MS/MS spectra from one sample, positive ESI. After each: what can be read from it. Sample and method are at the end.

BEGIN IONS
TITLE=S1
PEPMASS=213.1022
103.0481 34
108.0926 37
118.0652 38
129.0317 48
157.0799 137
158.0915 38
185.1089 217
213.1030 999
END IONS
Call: Ion C13H13N2O+, likely [M+H]+ of C13H12N2O; structure open. Elutes at 3.4 min.

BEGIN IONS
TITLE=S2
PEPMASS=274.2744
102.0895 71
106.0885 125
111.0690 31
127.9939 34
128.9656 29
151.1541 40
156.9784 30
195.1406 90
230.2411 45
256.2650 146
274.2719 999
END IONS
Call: Ion formula probably C16H36NO2+. Elutes at 4.8 min.

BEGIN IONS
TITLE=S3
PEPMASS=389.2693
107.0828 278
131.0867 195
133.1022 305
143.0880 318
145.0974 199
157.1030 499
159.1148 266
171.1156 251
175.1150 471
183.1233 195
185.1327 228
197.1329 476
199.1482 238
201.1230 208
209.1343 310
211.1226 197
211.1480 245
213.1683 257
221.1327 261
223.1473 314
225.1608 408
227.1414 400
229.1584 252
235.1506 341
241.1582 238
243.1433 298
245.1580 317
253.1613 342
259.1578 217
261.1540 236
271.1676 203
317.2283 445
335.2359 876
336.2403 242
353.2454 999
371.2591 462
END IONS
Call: Ion formula C24H37O4+; adduct and structure open. This scan alone may not settle the call. Much of the strong signal is not assigned to this ion. Elutes at 4.7 min.

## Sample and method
Source given for the study: animalia
Instrument: maXis
Preparation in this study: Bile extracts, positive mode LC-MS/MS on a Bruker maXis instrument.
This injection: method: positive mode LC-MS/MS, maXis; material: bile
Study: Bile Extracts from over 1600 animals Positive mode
